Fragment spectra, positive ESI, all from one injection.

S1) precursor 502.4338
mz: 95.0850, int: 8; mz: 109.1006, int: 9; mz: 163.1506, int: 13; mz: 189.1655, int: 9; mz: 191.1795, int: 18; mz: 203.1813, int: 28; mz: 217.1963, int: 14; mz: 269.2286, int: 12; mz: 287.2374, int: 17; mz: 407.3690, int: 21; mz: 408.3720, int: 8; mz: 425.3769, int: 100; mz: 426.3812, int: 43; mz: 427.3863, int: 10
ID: Ranked ion formulas (unconfirmed): C31H56N3O2+ (85% of fragment height). tR 15.5 min.

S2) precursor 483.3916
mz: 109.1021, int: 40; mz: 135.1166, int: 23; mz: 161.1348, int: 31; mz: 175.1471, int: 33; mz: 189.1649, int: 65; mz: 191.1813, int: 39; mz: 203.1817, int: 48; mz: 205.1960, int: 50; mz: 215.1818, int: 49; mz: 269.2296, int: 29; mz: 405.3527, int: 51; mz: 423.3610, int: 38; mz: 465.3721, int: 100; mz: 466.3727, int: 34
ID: By mass alone: 109.1021 C8H13+. tR 15.0 min.

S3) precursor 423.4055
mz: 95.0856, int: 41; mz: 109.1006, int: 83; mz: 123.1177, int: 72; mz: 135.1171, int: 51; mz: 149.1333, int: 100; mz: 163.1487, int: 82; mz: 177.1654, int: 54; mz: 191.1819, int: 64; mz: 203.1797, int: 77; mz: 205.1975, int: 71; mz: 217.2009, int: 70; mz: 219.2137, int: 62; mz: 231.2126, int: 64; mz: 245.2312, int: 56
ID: By mass alone: 163.1487 C12H19+, 149.1333 C11H17+, 135.1171 C10H15+, 123.1177 C9H15+. Ranked ion formulas (unconfirmed): C25H51N4O+ (73% of fragment height). tR 15.3 min.

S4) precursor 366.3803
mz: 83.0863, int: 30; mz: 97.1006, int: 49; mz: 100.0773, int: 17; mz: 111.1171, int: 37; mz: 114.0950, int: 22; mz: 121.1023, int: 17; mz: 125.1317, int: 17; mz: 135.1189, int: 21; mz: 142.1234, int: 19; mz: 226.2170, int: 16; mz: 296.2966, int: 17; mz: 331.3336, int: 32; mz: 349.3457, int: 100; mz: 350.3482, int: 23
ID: By mass alone: 125.1317 C9H17+, 121.1023 C9H13+, 111.1171 C8H15+, 100.0773 C5H10NO+, 97.1006 C7H13+, 83.0863 C6H11+. tR 14.5 min.

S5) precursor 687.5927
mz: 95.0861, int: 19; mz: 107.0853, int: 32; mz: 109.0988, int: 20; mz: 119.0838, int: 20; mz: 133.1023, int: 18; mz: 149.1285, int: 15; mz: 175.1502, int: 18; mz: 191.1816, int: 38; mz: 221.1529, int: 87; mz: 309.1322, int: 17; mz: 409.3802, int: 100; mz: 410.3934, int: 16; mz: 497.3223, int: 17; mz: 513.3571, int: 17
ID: Tentative composition C44H79O5+. tR 15.3 min.
Peaks: 95.0861 C7H11+; 107.0853 C8H11+; 119.0838 C9H11+; 133.1023 C10H13+; 221.1529 C14H21O2+; 409.3802 C30H49+

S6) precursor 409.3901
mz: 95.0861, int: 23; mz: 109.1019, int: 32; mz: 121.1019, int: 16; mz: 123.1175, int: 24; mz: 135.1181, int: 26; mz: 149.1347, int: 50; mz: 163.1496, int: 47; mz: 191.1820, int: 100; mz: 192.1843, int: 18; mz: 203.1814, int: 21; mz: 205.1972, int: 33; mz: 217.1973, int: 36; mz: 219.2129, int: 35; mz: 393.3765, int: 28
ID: By mass alone: 163.1496 C12H19+, 135.1181 C10H15+, 123.1175 C9H15+, 121.1019 C9H13+, 109.1019 C8H13+, 95.0861 C7H11+. tR 15.0 min.

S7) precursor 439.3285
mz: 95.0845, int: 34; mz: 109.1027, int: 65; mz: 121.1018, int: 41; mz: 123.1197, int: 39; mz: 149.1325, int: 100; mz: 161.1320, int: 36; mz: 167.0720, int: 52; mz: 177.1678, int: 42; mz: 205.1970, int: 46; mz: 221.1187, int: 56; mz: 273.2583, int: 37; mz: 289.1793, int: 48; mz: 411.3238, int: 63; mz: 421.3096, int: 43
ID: By mass alone: 121.1018 C9H13+, 109.1027 C8H13+. tR 15.0 min.

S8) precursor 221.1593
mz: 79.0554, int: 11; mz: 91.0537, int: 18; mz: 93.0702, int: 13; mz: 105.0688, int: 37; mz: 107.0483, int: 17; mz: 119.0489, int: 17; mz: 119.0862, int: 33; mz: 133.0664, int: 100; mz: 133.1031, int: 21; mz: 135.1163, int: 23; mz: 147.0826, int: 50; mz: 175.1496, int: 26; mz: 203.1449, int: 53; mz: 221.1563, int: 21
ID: Ranked ion formulas (unconfirmed): C11H25O2S+ (87% of fragment height). tR 15.4 min.

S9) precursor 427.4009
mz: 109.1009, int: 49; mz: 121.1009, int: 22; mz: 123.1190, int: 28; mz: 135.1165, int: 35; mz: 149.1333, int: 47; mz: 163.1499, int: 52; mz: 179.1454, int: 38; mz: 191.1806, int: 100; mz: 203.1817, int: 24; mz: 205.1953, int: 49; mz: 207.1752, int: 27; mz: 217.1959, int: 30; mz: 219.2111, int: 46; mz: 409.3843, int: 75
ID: By mass alone: 149.1333 C11H17+. tR 15.9 min.

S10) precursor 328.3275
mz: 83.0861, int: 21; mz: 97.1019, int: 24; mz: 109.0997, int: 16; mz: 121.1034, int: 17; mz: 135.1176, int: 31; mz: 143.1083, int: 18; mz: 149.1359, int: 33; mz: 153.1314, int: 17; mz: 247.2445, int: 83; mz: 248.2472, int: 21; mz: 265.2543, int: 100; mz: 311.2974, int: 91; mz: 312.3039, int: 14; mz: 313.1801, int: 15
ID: By mass alone: 97.1019 C7H13+, 83.0861 C6H11+. tR 14.6 min.

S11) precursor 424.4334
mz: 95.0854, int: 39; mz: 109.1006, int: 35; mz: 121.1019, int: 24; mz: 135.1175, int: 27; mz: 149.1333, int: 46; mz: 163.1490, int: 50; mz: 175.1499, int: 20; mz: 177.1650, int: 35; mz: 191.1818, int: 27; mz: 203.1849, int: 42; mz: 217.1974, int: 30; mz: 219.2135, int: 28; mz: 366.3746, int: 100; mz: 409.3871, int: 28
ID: By mass alone: 163.1490 C12H19+, 149.1333 C11H17+, 135.1175 C10H15+, 121.1019 C9H13+. tR 14.5 min.

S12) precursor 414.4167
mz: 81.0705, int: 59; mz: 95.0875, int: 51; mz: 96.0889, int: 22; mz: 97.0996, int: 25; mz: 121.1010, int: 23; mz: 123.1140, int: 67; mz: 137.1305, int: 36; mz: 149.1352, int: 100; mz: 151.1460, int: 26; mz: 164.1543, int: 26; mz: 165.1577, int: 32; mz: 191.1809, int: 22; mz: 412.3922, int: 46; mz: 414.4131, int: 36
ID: By mass alone: 97.0996 C7H13+, 81.0705 C6H9+. tR 16.0 min.

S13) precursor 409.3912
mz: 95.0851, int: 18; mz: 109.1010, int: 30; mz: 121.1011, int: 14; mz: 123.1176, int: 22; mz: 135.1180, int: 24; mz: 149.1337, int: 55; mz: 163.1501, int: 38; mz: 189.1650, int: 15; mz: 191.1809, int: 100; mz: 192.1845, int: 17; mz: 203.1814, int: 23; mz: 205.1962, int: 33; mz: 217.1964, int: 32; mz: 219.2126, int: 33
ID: By mass alone: 149.1337 C11H17+, 135.1180 C10H15+, 123.1176 C9H15+. tR 16.0 min.

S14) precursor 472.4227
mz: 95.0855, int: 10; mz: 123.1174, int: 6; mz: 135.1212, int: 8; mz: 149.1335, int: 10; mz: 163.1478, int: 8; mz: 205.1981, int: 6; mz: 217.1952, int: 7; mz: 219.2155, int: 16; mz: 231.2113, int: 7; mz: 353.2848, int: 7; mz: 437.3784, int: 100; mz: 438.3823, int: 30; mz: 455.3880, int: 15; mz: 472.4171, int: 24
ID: By mass alone: 149.1335 C11H17+, 123.1174 C9H15+. tR 14.8 min.

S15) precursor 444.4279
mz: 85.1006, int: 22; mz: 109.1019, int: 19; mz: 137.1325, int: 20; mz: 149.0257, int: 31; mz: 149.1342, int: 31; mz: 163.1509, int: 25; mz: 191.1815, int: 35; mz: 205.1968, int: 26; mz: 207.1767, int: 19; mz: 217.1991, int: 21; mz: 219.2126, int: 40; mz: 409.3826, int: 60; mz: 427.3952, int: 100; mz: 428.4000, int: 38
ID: By mass alone: 109.1019 C8H13+, 85.1006 C6H13+. tR 15.9 min.

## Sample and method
Organism: Euphorbia myrsinites
Acquired on: Maxis II q-TOF
Preparation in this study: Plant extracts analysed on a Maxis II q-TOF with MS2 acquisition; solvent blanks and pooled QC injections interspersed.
Run details: material: stem
Data set: Various plant parts
Tags: Euphorbia, LC-MS
